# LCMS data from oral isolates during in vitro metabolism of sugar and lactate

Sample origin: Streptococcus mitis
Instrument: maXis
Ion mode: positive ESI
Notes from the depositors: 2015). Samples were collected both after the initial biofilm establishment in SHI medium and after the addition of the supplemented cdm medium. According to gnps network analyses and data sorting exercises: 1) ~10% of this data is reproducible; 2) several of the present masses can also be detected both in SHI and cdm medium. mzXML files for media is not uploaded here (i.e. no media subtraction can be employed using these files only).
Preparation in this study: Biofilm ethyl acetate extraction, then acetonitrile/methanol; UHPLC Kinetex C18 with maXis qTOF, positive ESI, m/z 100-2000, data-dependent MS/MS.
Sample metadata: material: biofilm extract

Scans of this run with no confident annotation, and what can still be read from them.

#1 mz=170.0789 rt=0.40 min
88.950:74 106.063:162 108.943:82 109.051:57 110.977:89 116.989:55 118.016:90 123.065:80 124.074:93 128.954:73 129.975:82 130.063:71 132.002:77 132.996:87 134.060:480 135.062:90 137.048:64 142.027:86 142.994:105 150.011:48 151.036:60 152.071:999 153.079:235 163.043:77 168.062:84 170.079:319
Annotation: Tentative composition C6H13NNaO3+. This ion alone may not settle the call.

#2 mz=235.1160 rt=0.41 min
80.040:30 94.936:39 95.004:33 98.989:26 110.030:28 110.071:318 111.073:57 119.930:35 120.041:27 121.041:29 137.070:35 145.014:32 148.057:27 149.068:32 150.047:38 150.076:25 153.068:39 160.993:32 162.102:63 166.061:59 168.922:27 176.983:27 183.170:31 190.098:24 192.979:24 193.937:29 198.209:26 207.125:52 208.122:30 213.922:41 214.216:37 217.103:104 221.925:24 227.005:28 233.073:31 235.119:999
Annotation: Mass differences fit H2O to 217.103. Candidate ion formulas, none certain: C14H19OS+, score 0.10. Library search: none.

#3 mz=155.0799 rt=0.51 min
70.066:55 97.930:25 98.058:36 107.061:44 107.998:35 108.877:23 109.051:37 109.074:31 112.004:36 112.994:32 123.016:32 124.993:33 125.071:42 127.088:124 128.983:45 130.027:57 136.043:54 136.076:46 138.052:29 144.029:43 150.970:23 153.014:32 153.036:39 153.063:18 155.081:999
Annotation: Mass differences fit NH3 to 138.052, CH2O2 to 109.074. Low-mass fragments fit 70.066 C4H8N+. No formula scored well. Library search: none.

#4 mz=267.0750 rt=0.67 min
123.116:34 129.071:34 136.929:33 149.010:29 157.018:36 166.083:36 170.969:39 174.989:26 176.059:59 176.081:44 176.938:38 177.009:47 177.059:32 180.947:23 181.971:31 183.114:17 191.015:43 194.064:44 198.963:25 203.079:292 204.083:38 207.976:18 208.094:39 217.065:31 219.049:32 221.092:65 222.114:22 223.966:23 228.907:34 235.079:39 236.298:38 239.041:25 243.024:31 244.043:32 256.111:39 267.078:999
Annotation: Tentative composition C10H16N2NaO3S+. This scan alone may not settle the call.
Structure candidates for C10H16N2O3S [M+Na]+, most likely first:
- Cyclo(L-Pro-OMet), C[S+]([O-])CCC1NC(=O)C2CCCN2C1=O 22%
- not listed 78%
Peaks:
- 166.083 C7H13NNaO2+
- 177.009 C6H6N2NaOS+ loss of C4H10O2
- 177.059 C7H13O3S+ loss of C3H3N2Na
- 183.114 C9H15N2O2+ loss of CHNaOS
- 191.015 C8H8NaO2S+ loss of C2H8N2O
- 194.064 C10H12NOS+ loss of H4NNaO2
- 203.079 C9H12N2NaO2+ loss of CH4OS
- 208.094 C9H15NNaO3+ loss of CHNS
- 217.065 C8H13N2O3S+ loss of C2H3Na
- 267.078 C10H16N2NaO3S+ precursor

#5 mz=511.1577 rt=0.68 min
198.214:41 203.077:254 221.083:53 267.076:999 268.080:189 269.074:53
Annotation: Candidate ion formulas, none certain: C22H27N2O12+, score 0.13. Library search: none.

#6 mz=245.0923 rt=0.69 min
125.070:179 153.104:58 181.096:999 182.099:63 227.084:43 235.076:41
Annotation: Tentative composition C13H13N2O3+. This scan alone may not settle the call.

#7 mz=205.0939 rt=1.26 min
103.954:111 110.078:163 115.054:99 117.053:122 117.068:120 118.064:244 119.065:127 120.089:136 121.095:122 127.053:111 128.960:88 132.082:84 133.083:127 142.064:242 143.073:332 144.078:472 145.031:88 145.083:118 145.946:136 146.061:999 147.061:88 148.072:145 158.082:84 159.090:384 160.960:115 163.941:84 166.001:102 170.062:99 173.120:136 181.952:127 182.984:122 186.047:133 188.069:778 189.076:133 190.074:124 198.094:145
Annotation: Candidate ion formulas, none certain: C9H14N2NaO2+, score 0.10. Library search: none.

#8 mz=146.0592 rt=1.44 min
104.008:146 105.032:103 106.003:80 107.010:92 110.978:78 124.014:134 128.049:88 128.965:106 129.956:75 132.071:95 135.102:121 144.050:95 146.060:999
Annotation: Tentative composition C9H8NO+. This scan alone may not settle the call.

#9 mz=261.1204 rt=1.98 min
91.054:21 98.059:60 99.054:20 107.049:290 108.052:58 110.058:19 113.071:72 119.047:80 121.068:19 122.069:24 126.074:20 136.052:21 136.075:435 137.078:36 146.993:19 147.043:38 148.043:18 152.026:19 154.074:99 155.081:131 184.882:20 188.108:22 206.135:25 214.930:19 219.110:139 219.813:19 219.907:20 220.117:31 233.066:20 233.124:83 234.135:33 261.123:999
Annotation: Mass differences fit CO to 233.124, C2H2O to 219.110. Candidate ion formulas, none certain: C9H17N4O5+, score 0.65. Top candidate: [M+H]+ of C9H16N4O5. Assuming C9H17N4O5+: fragment formulas: 233.124 C8H17N4O4+, 155.081 C7H11N2O2+, 136.075 C8H10NO+, 113.071 C5H9N2O+, 107.049 C7H7O+, 99.054 C4H7N2O+, 98.059 C5H8NO+, 91.054 C7H7+. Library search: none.

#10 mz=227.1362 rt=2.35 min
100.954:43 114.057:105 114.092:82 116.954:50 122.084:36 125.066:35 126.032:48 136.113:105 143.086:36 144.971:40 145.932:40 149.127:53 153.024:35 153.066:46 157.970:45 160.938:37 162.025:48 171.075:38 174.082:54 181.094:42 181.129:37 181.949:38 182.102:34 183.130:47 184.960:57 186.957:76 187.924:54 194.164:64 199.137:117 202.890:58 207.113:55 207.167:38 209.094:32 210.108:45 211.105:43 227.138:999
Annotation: Mass differences fit NH3 to 210.108, CH2O2 to 181.129, C2H6O to 181.094. Low-mass fragments fit 136.113 C9H14N+. No formula scored well. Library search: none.

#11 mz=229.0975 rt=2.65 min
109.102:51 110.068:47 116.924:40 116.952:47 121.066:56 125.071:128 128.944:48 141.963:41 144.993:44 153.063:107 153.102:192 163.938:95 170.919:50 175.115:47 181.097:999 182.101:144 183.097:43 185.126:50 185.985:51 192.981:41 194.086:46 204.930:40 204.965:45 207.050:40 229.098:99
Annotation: Low-mass fragments fit 109.102 C8H13+. Candidate ion formulas, none certain: C13H13N2O2+, score 0.33. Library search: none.

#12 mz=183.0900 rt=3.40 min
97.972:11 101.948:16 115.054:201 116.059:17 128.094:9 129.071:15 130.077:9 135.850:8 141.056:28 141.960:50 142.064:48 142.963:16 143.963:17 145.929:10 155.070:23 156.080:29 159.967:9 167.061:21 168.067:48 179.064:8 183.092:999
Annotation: Likely formula C12H10N2 ([M+H]+, ion C12H11N2+).
Structure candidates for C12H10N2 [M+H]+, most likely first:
- Harman, Cc1nccc2c1[nH]c1ccccc12 11%
- not listed 89%
Peaks:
- 115.054 C9H7+ loss of C3H4N2
- 129.071 C10H9+ loss of C2H2N2
- 142.064 C10H8N+ loss of C2H3N
- 156.080 C11H10N+ loss of HCN
- 167.061 C11H7N2+ loss of CH4
- 183.092 C12H11N2+ precursor

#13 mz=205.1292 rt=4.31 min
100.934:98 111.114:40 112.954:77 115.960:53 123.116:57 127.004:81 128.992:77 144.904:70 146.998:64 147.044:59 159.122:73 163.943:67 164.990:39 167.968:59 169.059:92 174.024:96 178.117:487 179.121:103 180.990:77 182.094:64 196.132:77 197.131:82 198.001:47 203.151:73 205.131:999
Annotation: Mass differences fit HCN to 178.117, CH2O2 to 159.122. No formula scored well. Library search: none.

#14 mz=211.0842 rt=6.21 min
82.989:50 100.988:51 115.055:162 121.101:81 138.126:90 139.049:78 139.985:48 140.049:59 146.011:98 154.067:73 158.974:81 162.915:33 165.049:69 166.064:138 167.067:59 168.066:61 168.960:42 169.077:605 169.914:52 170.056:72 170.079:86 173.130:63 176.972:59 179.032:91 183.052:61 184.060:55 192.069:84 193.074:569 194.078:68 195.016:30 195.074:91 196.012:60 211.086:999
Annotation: Mass differences fit H2O to 193.074, C2H4 to 183.052. Candidate ion formulas, none certain: C11H12N2NaO+, score 0.11. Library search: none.

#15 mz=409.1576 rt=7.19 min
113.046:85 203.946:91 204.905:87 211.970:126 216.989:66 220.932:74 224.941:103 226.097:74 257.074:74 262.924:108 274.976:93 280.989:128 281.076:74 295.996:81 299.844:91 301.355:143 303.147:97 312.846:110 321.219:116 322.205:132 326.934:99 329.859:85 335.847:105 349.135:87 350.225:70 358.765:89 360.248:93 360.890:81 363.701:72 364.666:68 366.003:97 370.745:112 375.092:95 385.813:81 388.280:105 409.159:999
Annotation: Tentative composition C21H26N2NaO3S+. This ion alone may not settle the call.

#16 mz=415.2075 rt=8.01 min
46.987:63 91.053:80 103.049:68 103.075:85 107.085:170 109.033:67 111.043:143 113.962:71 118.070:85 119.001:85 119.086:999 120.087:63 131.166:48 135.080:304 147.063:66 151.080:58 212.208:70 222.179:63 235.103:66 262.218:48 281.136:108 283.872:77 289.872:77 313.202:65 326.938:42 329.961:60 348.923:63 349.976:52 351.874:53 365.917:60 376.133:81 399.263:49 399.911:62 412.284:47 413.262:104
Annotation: Tentative composition C22H32NaO6+.
Structure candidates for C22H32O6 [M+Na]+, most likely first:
- CC(=O)OCC(=CC(=O)O)CCC1C(C=O)=CC(O)C2C(C)(C)CCCC12C 18%
- not listed 82%
Peaks:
- 103.075 C5H11O2+
- 107.085 C8H11+
- 119.086 C9H11+
- 135.080 C9H11O+
- 147.063 C6H11O4+
- 313.202 C17H29O5+
